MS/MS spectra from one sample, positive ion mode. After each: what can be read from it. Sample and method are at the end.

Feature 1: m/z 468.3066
big peaks [50-100%]:
156.077 [C6H10N3O2+] / 468.307 [precursor]
mid-size peaks [15-50%]:
466.294
small peaks [0-15%]:
110.071 [C5H8N3+] / 157.079 / 180.101 [C10H14NO2+] / 183.117 [C14H15+] / 343.158 / 344.173 / 448.278
Result: Ion formula probably C24H42N3O6+. Estimated probability 0.64. Retention 201 s.

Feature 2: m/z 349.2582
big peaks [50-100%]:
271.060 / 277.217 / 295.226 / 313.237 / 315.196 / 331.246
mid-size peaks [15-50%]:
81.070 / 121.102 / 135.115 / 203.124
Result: Ion C18H37O6+, likely [M+H]+ of C18H36O6; structure open. Retention 201 s.

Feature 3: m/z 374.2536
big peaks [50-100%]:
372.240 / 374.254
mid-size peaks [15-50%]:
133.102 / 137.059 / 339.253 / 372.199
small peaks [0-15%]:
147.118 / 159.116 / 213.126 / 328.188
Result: Low-mass fragments fit 147.118 C11H15+, 133.102 C10H13+. No formula scored well. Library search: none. Retention 201 s.

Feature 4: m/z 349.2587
big peaks [50-100%]:
277.218 [C18H29O2+ (H8O4 lost)] / 295.227 [C18H31O3+ (3 H2O lost)] / 313.236 [C18H33O4+ (2 H2O lost)] / 331.248 [C18H35O5+ (H2O lost)]
mid-size peaks [15-50%]:
121.103 / 131.090 / 259.202 / 271.063 / 315.197 / 349.259 [precursor]
Result: Ion C18H37O6+, likely [M+H]+ of C18H36O6; structure open. Estimated probability 0.79. Retention 202 s.
Ranked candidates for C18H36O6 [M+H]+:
- 9,10,12,13-Tetrahydroxyoctadecanoic acid, CCCCCC(O)C(O)CC(O)C(O)CCCCCCCC(=O)O, p=0.38
- Tetrasclerol E, CCCC(O)C(O)CCC(O)C(O)CCCCCCCCC(=O)O, p=0.11
- 9,10,11,12-tetrahydroxyoctadecanoic acid, CCCCCCC(O)C(O)C(O)C(O)CCCCCCCC(=O)O, p=0.04
- not listed, p=0.47

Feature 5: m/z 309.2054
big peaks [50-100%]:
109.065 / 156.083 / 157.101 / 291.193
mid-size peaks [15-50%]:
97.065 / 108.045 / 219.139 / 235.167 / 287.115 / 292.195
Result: No formula scored well. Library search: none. Retention 202 s.

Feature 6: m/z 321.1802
big peaks [50-100%]:
321.181 [precursor]
mid-size peaks [15-50%]:
126.090 [C7H12NO+] / 136.076 [C8H10NO+] / 150.091 [C9H12NO+] / 168.101 [C9H14NO2+] / 178.086 [C10H12NO2+] / 196.097 [C10H14NO3+] / 293.182 / 303.173
small peaks [0-15%]:
275.174 [C16H23N2O2+ (CH2O2 lost)]
Result: Ion C17H25N2O4+, likely [M+H]+ of C17H24N2O4; structure open. Estimated probability 0.89. Retention 204 s.

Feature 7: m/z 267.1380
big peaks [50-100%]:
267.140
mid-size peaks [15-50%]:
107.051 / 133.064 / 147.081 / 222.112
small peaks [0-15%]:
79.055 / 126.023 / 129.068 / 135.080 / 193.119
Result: Ion formula probably C18H19O2+. Retention 204 s.

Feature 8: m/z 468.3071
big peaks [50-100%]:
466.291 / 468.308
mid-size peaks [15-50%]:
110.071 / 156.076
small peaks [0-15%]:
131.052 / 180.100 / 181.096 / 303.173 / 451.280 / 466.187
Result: Ion formula probably C22H47NO7P+. A better scan would help confirm this. Retention 206 s.

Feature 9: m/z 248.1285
big peaks [50-100%]:
116.071 [C5H10NO2+] / 248.128 [precursor]
mid-size peaks [15-50%]:
105.070 [C8H9+]
small peaks [0-15%]:
133.068 / 141.069 [C11H9+] / 152.064 / 166.130 / 173.087 / 226.068 / 227.056
Result: Ion C14H18NO3+, likely [M+H]+ of C14H17NO3; structure open. Likely class: Carboxylic acids and derivatives. Estimated probability 0.86. Retention 207 s.
Ranked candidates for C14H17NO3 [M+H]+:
- 1-(3-phenylpropanoyl)pyrrolidine-2-carboxylic acid, O=C(O)C1CCCN1C(=O)CCc1ccccc1, p=0.10
- not listed, p=0.90

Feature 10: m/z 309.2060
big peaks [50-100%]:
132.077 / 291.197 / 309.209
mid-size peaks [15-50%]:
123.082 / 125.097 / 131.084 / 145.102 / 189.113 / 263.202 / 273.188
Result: Precursor loses H2O to 291.197, CH2O2 to 263.202. Low-mass fragments fit 145.102 C11H13+, 125.097 C8H13O+. No formula scored well. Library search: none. Retention 208 s.

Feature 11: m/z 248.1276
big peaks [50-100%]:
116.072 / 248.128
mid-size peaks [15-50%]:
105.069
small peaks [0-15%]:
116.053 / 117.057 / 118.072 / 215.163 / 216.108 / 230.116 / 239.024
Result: Ion C14H18NO3+, likely [M+H]+ of C14H17NO3; structure open. Retention 208 s.

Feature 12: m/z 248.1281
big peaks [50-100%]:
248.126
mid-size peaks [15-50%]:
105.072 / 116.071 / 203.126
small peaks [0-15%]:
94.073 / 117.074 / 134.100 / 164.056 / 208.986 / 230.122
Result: Ion C14H18NO3+, likely [M+H]+ of C14H17NO3; structure open. Retention 209 s.

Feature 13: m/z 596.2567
big peaks [50-100%]:
462.266
mid-size peaks [15-50%]:
126.022 [C2H8NO3S+] / 337.253 [C24H33O+] / 463.268 / 480.277 / 498.288 [C26H44NO6S+ (H2O4S lost)]
small peaks [0-15%]:
208.063 [C7H14NO4S+] / 227.144 [C16H19O+] / 481.282 / 499.290
Result: Tentatively 3-Sulfocholyltaurine, CC(CCC(=O)NCCS(=O)(=O)O)C1CCC2C3C(O)CC4CC(OS(=O)(=O)O)CCC4(C)C3CC(O)C12C or a related isomer (C26H45NO10S2, [M+H]+). Estimated probability 0.52. Retention 212 s.
Ranked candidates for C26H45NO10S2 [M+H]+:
- 3-Sulfocholyltaurine, CC(CCC(=O)NCCS(=O)(=O)O)C1CCC2C3C(O)CC4CC(OS(=O)(=O)O)CCC4(C)C3CC(O)C12C, p=0.32
- CC(CCC(=O)NCCS(=O)(=O)O)C1CCC2C3C(OS(=O)(=O)O)CC4CC(O)CCC4(C)C3CC(O)C12C, p=0.07
- CC(CCC(=O)NCCS(=O)(=O)O)C1CCC2C3C(OS(=O)(=O)O)C(O)C4CC(O)CCC4(C)C3CCC12C, p=0.03
- not listed, p=0.58

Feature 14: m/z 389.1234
big peaks [50-100%]:
371.112 [C20H19O7+ (H2O lost)]
mid-size peaks [15-50%]:
149.060 [C9H9O2+] / 161.062 / 195.065 [C10H11O4+] / 203.069 [C12H11O3+] / 311.090 [C18H15O5+ (C2H6O3 lost)]
small peaks [0-15%]:
181.049 [C9H9O4+] / 221.079 [C12H13O4+] / 310.086 / 372.113
Result: Ion C20H21O8+, likely [M+H]+ of C20H20O8; structure open. Estimated probability 0.89. Retention 213 s.

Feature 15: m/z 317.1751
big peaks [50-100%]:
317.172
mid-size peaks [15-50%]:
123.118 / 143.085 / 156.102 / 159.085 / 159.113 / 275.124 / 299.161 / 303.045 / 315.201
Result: Ion formula probably C19H25O4+. Some main peaks are unassigned, so the spectrum may be mixed. Retention 216 s.

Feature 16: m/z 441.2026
big peaks [50-100%]:
177.055 [C10H9O3+] / 441.202 [precursor]
mid-size peaks [15-50%]:
145.029 [C9H5O2+] / 265.153
small peaks [0-15%]:
137.062 / 215.138 [C10H19N2O3+] / 296.125 / 438.269 / 439.234 / 439.294
Result: [M+H]+ of C24H28N2O6; probably Diferuloyl putrescine, COc1cc(C=CC(=O)NCCCCNC(=O)C=Cc2ccc(O)c(OC)c2)ccc1O or a near isomer. Estimated probability 0.75. Retention 216 s.
Ranked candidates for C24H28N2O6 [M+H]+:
- Diferuloyl putrescine, COc1cc(C=CC(=O)NCCCCNC(=O)C=Cc2ccc(O)c(OC)c2)ccc1O, p=0.43
- COc1cc(C=CC(=O)N(CCCCN)C(=O)C=Cc2ccc(O)c(OC)c2)ccc1O, p=0.05
- COc1ccc(C=CC(=O)NCCCCNC(=O)C=Cc2ccc(OC)c(O)c2)cc1O, p=0.03
- not listed, p=0.49

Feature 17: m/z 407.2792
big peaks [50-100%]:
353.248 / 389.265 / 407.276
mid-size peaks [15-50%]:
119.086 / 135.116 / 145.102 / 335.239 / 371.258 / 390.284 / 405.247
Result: Ion formula C24H39O5+; adduct and structure open. Retention 217 s.

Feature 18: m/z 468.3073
big peaks [50-100%]:
468.305 [precursor]
mid-size peaks [15-50%]:
180.102 [C10H14NO2+] / 466.291
small peaks [0-15%]:
110.070 / 147.115 / 156.078 [C4H15NO3P+] / 193.086 [C11H13O3+] / 305.185 [C15H30O4P+] / 411.291 / 422.307
Result: Ion formula probably C22H47NO7P+. A better scan would help confirm this. Estimated probability 0.81. Retention 218 s.

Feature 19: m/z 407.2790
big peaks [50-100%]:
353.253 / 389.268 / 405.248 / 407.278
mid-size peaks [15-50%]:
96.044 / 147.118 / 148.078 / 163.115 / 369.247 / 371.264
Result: Ion formula C24H39O5+; adduct and structure open. Some main peaks are unassigned, so the spectrum may be mixed. Retention 219 s.

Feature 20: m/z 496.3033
big peaks [50-100%]:
184.073 [C5H15NO4P+]
mid-size peaks [15-50%]:
496.305 [precursor]
small peaks [0-15%]:
104.107 [C5H14NO+] / 125.000 [C2H6O4P+] / 126.021 / 185.076 / 337.251 / 462.274 / 493.273 / 494.314
Result: Tentatively the lipid PC 15:0 (C23H46NO8P, [M+H]+). Estimated probability 0.58. Retention 221 s.

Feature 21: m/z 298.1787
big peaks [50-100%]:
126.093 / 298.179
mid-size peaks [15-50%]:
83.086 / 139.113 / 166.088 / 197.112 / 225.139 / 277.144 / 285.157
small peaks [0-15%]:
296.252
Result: Low-mass fragments fit 126.093 C7H12NO+, 83.086 C6H11+. No formula scored well. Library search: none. Retention 227 s.

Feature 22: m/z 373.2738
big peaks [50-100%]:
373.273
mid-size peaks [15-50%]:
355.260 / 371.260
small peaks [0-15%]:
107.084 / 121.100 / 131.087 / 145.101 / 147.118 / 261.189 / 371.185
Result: Ion formula probably C24H37O3+. A better scan would help confirm this. Retention 228 s.

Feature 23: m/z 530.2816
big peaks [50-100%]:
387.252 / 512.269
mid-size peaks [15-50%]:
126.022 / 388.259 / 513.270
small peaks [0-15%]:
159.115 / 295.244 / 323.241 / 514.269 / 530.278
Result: Precursor loses H2O to 512.269. No formula scored well. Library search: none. Retention 230 s.

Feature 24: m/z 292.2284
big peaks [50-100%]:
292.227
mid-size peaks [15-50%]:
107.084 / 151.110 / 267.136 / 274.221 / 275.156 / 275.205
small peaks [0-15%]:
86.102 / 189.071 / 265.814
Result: Ion formula probably C18H30NO2+. Some main peaks are unassigned, so the spectrum may be mixed. Retention 232 s.

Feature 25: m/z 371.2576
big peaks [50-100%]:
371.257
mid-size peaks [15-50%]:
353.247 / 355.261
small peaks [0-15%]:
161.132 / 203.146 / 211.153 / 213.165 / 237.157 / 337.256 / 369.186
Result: Ion formula C24H35O3+; adduct and structure open. Retention 233 s.

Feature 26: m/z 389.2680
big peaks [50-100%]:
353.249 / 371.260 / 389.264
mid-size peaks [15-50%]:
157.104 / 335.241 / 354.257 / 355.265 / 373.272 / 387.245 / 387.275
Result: Precursor loses 2 H2O to 353.249. Ranked ion formulas (unconfirmed): C24H37O4+, score 0.94. Assuming C24H37O4+: main product ions: 371.260 C24H35O3+, 353.249 C24H33O2+. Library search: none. Retention 234 s.

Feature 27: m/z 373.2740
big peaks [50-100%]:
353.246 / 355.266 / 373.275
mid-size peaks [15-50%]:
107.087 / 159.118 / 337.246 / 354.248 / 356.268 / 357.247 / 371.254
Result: Ion formula C24H37O3+; adduct and structure open. Possibly formed in the source. Retention 234 s.

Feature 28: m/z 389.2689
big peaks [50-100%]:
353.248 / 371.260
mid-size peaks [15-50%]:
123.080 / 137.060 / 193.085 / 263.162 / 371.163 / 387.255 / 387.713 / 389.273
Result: Precursor loses H2O to 371.260, 2 H2O to 353.248. No formula scored well. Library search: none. Retention 235 s.

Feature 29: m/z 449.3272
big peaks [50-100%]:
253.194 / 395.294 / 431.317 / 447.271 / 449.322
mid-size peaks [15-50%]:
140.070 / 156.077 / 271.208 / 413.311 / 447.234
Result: Precursor loses H2O to 431.317, 3 H2O to 395.294. No formula scored well. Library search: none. Retention 237 s.

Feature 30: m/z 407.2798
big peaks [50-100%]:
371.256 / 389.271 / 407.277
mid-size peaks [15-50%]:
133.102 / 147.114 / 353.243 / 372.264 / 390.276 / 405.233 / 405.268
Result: Ion formula C24H39O5+; adduct and structure open. Retention 237 s.

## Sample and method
Organism: Mus musculus
Mass spectrometer: maXis
Sample: material: cecum; treatment: Streptococcus with PIC
Data set: CalTech murine model autism study
